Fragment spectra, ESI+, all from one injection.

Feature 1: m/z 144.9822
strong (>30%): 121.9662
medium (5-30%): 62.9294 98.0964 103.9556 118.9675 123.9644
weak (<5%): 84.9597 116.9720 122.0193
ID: Likely inorganic or metal-containing ion. Estimated probability 0.80. Eluted at 473 s.

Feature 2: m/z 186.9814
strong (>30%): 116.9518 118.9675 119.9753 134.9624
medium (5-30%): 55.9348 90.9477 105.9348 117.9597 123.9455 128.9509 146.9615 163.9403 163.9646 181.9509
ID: Likely inorganic or metal-containing ion. Estimated probability 0.80. Eluted at 472 s.

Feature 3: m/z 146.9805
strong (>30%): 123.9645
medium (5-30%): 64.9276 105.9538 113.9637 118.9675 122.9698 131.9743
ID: Likely inorganic or metal-containing ion. Estimated probability 0.80. Eluted at 472 s.

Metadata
Sample origin: Mus musculus
Mass spectrometer: Q-Exactive
Preparation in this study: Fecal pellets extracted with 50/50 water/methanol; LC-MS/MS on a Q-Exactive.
This injection: latitude and longitude as deposited: 32.84 N, 117.26 W; setting: On counter; extract: 50/50 water/methanol; material: feces; treatment: room air control; medium: high-fat diet; cage: 8; dose: 6 weeks; time: collection 7; genotype: LDLR knockout
Data set: Mouse Fecal Metabolites
MassIVE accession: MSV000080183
